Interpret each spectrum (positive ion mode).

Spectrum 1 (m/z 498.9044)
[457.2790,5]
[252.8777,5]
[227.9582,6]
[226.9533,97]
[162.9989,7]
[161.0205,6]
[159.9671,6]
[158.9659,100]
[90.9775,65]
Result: Likely salt cluster ion: C7H3O10F6Na6+. Confidence 0.96. Elutes at 11.6 min.

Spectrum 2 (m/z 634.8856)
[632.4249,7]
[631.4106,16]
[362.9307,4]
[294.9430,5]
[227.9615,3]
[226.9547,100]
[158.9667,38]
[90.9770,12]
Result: Reads as inorganic or metal-containing ion. Confidence 0.80. Elutes at 10.8 min.

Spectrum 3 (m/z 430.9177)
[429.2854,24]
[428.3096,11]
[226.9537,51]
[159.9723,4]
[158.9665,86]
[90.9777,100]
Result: Likely salt cluster ion: C6H6O12Na7+. Confidence 0.84. Elutes at 11.4 min.

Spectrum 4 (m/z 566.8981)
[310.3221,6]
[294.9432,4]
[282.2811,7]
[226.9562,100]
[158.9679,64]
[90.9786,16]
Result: Reads as inorganic or metal-containing ion. Confidence 0.80. Elutes at 10.3 min.

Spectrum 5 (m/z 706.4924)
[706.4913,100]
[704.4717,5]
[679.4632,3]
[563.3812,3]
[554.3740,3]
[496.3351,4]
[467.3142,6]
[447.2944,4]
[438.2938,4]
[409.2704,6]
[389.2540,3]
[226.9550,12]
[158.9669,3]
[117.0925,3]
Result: Low-mass fragments fit 117.0925 C6H13O2+. Formula: undetermined. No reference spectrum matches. Elutes at 11.3 min.

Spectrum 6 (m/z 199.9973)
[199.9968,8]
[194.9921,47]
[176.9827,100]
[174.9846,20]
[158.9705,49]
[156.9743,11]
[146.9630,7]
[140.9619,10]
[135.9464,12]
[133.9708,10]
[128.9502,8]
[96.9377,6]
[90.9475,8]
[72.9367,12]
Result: Reads as inorganic or metal-containing ion. Confidence 0.80. Elutes at 12.4 min.

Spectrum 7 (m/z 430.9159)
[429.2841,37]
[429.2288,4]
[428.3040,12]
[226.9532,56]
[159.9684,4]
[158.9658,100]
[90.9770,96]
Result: Likely salt cluster ion: C6H6O12Na7+. Confidence 0.84. Elutes at 12.0 min.

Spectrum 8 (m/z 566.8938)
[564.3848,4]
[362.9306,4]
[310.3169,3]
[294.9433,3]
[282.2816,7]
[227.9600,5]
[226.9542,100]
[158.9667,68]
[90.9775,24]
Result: Reads as inorganic or metal-containing ion. Confidence 0.80. Elutes at 11.4 min.

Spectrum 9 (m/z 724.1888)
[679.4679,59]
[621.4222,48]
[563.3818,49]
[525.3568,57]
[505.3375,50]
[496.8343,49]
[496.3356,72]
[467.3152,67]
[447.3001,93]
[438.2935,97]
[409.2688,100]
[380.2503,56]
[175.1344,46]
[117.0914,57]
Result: Formula: undetermined. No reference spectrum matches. Elutes at 11.8 min.

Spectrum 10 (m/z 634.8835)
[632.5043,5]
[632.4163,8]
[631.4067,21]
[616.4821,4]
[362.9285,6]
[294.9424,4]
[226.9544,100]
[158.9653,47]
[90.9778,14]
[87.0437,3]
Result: Reads as inorganic or metal-containing ion. Confidence 0.80. Elutes at 11.7 min.

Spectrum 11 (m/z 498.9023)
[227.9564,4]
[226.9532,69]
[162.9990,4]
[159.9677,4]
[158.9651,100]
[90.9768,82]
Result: Likely salt cluster ion: C7H3O10F6Na6+. Confidence 0.96. Elutes at 12.1 min.

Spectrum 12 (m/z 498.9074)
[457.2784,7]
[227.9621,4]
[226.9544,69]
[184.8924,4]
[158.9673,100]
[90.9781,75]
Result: Likely salt cluster ion: C7H3O10F6Na6+. Confidence 0.96. Elutes at 11.1 min.

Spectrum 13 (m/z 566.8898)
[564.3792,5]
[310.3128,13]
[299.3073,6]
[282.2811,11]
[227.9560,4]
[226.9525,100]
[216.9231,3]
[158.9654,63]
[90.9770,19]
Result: Reads as inorganic or metal-containing ion. Confidence 0.80. Elutes at 12.2 min.

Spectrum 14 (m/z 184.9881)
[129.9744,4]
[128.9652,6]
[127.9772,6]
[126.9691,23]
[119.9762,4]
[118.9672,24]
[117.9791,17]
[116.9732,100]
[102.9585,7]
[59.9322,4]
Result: Reads as inorganic or metal-containing ion. Confidence 0.80. Elutes at 11.4 min.

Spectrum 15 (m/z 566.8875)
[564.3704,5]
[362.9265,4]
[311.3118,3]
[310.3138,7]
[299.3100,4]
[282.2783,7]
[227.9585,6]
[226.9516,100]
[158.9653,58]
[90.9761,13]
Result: Reads as inorganic or metal-containing ion. Confidence 0.80. Elutes at 12.3 min.

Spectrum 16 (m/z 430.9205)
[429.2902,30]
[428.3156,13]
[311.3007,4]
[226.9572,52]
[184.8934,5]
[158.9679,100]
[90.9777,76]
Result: Likely salt cluster ion: C6H6O12Na7+. Confidence 0.84. Elutes at 10.4 min.

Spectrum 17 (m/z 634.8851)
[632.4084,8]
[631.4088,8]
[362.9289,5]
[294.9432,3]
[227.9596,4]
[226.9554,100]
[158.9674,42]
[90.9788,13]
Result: Reads as inorganic or metal-containing ion. Confidence 0.80. Elutes at 10.8 min.

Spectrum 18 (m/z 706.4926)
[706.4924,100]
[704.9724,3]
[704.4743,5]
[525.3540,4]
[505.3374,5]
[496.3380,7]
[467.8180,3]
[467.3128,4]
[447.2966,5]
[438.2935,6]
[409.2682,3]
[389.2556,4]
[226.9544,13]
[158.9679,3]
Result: Formula: undetermined. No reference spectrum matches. Elutes at 11.3 min.

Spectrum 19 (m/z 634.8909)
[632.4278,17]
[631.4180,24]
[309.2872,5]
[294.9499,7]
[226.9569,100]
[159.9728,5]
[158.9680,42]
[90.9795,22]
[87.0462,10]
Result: Reads as inorganic or metal-containing ion. Confidence 0.80. Elutes at 10.1 min.

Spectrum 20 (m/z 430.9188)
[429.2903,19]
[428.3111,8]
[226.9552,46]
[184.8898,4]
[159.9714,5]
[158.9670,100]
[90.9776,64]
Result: Likely salt cluster ion: C6H6O12Na7+. Confidence 0.84. Elutes at 10.9 min.

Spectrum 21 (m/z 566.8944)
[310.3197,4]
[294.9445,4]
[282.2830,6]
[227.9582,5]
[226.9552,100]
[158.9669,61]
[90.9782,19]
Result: Reads as inorganic or metal-containing ion. Confidence 0.80. Elutes at 10.9 min.

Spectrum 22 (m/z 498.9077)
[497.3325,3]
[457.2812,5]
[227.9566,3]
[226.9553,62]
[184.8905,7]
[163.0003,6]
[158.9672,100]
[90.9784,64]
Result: Likely salt cluster ion: C7H3O10F6Na6+. Confidence 0.96. Elutes at 10.6 min.

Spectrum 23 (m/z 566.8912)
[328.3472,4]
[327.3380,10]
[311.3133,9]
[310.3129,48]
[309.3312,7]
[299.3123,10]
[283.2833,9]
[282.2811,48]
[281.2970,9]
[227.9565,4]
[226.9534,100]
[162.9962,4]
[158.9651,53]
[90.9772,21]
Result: Likely salt cluster ion: C8O8F12Na5+. Confidence 0.82. Elutes at 12.0 min.

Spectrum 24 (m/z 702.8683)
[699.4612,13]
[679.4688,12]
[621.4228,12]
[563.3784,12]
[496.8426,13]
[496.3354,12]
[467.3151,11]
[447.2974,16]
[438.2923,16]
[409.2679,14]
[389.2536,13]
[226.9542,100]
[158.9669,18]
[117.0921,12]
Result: Formula: undetermined. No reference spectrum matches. Elutes at 11.3 min.

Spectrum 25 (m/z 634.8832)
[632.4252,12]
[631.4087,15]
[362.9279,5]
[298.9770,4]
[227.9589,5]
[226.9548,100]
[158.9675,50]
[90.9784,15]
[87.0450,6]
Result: Reads as inorganic or metal-containing ion. Confidence 0.80. Elutes at 11.1 min.

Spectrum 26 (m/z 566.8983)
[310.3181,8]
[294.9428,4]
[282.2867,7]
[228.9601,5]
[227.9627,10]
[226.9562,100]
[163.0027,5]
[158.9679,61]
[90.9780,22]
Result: Reads as inorganic or metal-containing ion. Confidence 0.80. Elutes at 10.3 min.

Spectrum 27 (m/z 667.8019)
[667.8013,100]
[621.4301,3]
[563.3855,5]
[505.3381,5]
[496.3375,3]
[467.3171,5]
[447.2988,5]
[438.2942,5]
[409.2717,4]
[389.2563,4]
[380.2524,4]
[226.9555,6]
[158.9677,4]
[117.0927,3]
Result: Low-mass fragments fit 117.0927 C6H13O2+. Formula: undetermined. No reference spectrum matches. Elutes at 10.6 min.

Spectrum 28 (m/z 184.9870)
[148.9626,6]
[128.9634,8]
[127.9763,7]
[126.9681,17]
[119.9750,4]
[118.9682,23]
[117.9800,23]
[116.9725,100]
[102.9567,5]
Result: Reads as inorganic or metal-containing ion. Confidence 0.80. Elutes at 12.0 min.

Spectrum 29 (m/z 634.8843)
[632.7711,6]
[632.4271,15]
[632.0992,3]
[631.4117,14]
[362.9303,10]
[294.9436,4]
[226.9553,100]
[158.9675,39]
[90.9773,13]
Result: Reads as inorganic or metal-containing ion. Confidence 0.80. Elutes at 10.9 min.

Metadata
Organism or sample type: Mus musculus
Instrument: maXis
Study design: Mouse samples analysed by C18 reversed-phase LC-MS/MS in 96-well plate format as part of a SEED project.
Preparation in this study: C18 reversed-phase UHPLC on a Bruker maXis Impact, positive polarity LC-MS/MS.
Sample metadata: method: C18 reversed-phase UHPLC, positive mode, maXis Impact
Dataset: SEED - select analysis files
